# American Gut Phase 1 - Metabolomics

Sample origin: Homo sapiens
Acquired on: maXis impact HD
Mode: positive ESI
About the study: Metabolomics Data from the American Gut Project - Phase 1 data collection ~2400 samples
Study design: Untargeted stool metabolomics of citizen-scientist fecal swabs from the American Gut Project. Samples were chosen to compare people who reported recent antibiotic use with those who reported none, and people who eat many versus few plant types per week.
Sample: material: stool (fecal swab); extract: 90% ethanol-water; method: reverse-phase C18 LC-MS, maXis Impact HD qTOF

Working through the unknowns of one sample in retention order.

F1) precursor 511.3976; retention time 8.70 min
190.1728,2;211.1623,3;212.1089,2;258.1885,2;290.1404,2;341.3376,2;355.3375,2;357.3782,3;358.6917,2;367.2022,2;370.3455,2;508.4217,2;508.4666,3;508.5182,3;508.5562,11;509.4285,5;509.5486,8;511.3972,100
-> Tentative composition C28H56NaO6+. A better scan would help confirm this.

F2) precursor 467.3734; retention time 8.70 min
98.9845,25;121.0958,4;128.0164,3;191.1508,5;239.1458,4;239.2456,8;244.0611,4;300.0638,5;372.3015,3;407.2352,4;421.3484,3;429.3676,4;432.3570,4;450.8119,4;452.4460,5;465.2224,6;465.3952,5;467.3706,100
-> Tentative composition C26H52NaO5+. Another ion of the same compound would help confirm this.

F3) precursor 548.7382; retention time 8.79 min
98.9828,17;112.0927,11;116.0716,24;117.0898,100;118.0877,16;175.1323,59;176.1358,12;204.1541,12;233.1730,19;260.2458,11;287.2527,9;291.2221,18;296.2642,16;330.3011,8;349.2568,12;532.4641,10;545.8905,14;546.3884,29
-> No formula scored well. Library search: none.

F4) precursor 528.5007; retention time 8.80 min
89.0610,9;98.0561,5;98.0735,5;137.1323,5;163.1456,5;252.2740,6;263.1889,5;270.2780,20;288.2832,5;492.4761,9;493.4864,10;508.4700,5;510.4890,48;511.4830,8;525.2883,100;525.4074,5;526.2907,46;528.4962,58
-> The ion is C32H66NO4+. A better scan would help confirm this.

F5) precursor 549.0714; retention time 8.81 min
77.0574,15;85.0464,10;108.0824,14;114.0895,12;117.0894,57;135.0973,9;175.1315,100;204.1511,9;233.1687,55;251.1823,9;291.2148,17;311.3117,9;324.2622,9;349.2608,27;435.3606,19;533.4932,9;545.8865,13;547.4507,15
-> No formula scored well. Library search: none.

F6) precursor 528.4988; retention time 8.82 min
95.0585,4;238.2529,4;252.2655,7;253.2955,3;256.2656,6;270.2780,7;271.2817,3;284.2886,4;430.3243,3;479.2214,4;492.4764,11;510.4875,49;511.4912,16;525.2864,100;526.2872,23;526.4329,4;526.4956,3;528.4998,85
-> Tentative composition C32H66NO4+.

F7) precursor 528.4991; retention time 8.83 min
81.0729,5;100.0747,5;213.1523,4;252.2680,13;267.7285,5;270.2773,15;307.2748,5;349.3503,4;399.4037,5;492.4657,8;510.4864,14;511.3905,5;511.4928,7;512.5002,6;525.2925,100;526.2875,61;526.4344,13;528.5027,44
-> The ion is C32H66NO4+. A better scan would help confirm this. Some main peaks are unassigned, so the spectrum may be mixed.

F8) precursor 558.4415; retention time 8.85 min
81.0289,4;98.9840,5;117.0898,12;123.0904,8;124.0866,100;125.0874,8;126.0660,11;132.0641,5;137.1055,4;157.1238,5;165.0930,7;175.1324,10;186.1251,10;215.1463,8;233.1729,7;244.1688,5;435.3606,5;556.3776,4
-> Fragments with one fitting formula: 132.0641 C5H10NO3+, 123.0904 C7H11N2+. No formula scored well. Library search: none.

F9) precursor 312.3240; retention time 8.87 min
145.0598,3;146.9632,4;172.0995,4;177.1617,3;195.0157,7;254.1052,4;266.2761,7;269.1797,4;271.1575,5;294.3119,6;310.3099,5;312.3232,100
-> The ion is C20H42NO+. A better scan would help confirm this.

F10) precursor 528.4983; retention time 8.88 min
135.1165,3 = C10H15+;165.0918,3;238.2539,11;239.2566,5;254.2471,4 = C16H32NO+;256.2619,22 = C16H34NO+;257.2684,4;270.2756,7 = C17H36NO+;274.2718,4 = C16H36NO2+;284.2921,3 = C18H38NO+;288.2859,4 = C17H38NO2+;492.4817,13;493.4795,6;510.4880,56 = C32H64NO3+ loss of H2O;511.4897,25;525.2871,61;526.2875,23;528.4985,100 = C32H66NO4+ (precursor)
-> The ion is C32H66NO4+. Class: Sphingolipids.

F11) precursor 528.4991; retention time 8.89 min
95.0842,3 = C7H11+;111.1171,5 = C8H15+;135.1130,4;238.2531,12 = C16H32N+;252.2654,4 = C17H34N+;254.2503,6;256.2610,21 = C16H34NO+;257.2734,3;284.2903,3;299.2605,4;492.4710,7 = C32H62NO2+ loss of 2 H2O;493.4924,3;510.4876,51 = C32H64NO3+ loss of H2O;511.4918,26;525.2890,62;526.2900,29;526.3999,3;528.4993,100 = C32H66NO4+ (precursor)
-> The ion is C32H66NO4+. Class: Sphingolipids.

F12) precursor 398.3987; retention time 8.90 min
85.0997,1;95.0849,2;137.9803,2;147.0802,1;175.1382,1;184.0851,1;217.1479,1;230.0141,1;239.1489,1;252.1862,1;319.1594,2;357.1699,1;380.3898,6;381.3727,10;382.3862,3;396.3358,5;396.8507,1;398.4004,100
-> Fragments with one fitting formula: 95.0849 C7H11+, 85.0997 C6H13+. No formula scored well. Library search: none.

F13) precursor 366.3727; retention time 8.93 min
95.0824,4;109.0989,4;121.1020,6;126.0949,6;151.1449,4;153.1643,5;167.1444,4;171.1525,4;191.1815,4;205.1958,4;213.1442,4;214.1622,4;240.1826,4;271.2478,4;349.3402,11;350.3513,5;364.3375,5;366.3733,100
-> Tentative composition C24H48NO+. A better scan would help confirm this.

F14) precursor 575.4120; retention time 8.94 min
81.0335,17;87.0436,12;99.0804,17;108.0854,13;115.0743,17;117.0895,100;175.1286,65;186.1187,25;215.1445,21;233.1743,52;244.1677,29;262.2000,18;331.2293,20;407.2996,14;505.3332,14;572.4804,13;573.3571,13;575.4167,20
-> Fragments with one fitting formula: 99.0804 C6H11O+, 87.0436 C4H7O2+. No formula scored well. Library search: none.

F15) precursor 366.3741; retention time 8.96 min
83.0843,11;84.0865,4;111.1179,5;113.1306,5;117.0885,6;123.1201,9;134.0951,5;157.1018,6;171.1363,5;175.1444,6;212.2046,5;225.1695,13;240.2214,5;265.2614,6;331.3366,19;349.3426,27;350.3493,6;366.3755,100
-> Neutral losses: H2O + NH3 to 331.3366. Fragments with one fitting formula: 134.0951 C9H12N+, 113.1306 C8H17+, 83.0843 C6H11+. No formula scored well. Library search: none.

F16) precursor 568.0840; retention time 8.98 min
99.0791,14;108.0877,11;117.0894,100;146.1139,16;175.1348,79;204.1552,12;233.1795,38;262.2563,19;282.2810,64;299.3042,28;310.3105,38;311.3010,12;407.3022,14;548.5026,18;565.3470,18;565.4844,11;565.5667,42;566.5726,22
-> No formula scored well. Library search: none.

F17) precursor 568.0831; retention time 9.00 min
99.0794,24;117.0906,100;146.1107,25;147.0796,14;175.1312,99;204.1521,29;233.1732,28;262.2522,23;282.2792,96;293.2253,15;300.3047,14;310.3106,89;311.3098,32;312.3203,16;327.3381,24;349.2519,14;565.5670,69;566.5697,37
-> No formula scored well. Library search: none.

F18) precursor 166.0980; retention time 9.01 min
84.0430,16 = C4H6NO+ loss of C4H6N2;93.1171,2;109.0479,3;119.8747,4;120.0790,3;124.0859,100 = C6H10N3+ loss of C2H2O;125.0866,9;166.0956,92 = C8H12N3O+ (precursor)
-> Likely formula C8H11N3O ([M+H]+, ion C8H12N3O+).
Chance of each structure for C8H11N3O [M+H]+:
N-(2,4-diaminophenyl)acetamide, CC(=O)Nc1ccc(N)cc1N: 6%
CC(=O)Nc1ccc(C)c(N)n1 (in silico): 5%
CC(=O)Nc1nc(N)ccc1C (in silico): 4%
CC(=O)Nc1cc(C)cc(N)n1 (in silico): 4%
other: 81%

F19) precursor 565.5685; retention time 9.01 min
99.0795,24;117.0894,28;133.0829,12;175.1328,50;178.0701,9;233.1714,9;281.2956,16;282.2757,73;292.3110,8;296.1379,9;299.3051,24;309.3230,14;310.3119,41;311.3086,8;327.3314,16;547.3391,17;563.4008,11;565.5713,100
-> No formula scored well. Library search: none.

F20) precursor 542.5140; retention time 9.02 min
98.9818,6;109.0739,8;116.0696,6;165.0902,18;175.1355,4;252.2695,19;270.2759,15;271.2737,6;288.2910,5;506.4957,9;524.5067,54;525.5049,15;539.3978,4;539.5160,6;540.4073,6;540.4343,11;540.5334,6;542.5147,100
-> The ion is C33H68NO4+.

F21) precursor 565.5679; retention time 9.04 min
117.0904,9 = C6H13O2+;133.0891,13;137.1077,10 = C8H13N2+;175.1301,12;233.1681,6;262.2516,7 = C18H32N+;281.2937,24 = C18H37N2+;282.2781,99 = C18H36NO+;283.2676,9;299.3039,20 = C18H39N2O+;309.3262,7 = C20H41N2+;310.3100,69 = C20H40NO+;311.3130,17;327.3372,21 = C20H43N2O+;547.3275,10;562.4160,8;563.4150,11;565.5668,100 = C36H73N2O2+ (precursor)
-> [M+H]+ of C36H72N2O2; a weak lead is N-[2-(hexadecanoylamino)ethyl]octadecanamide, CCCCCCCCCCCCCCCCCC(=O)NCCNC(=O)CCCCCCCCCCCCCCC or something close to it.
Chance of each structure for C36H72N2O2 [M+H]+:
N-[2-(hexadecanoylamino)ethyl]octadecanamide, CCCCCCCCCCCCCCCCCC(=O)NCCNC(=O)CCCCCCCCCCCCCCC: 68%
other: 32%

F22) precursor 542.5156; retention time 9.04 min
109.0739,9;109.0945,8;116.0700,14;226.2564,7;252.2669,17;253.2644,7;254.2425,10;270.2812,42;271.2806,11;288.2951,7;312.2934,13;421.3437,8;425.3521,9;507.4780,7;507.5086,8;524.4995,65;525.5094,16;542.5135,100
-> Likely the lipid Cer 33:0;O3 (C33H67NO4, [M+H]+).

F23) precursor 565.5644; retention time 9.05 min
89.0599,12;117.0908,9 = C6H13O2+;133.0843,5;175.1345,12 = C12H17N+•;262.2519,4;281.2948,11 = C18H37N2+;282.2790,100 = C18H36NO+;283.2827,24;299.3050,8 = C18H39N2O+;309.3262,24 = C20H41N2+;310.3123,71;311.3149,32;327.3364,9 = C20H43N2O+;328.3394,6;329.3336,4;547.3328,9;548.3567,5;565.5655,83 = C36H73N2O2+ (precursor)
-> [M+H]+ of C36H72N2O2; probably N-[2-(hexadecanoylamino)ethyl]octadecanamide, CCCCCCCCCCCCCCCCCC(=O)NCCNC(=O)CCCCCCCCCCCCCCC or a near isomer.
Chance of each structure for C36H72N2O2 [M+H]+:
N-[2-(hexadecanoylamino)ethyl]octadecanamide, CCCCCCCCCCCCCCCCCC(=O)NCCNC(=O)CCCCCCCCCCCCCCC: 75%
other: 25%

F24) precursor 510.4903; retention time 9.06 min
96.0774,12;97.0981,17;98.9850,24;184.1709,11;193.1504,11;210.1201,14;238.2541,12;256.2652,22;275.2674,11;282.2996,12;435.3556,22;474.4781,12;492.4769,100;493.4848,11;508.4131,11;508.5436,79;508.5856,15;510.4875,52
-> Tentative composition C32H64NO3+. A better scan would help confirm this.

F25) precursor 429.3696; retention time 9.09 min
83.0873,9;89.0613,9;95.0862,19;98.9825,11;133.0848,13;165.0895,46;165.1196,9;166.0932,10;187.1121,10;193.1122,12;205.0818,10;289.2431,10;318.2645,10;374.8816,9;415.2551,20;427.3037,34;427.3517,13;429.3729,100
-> The ion is C29H49O2+. A better scan would help confirm this.
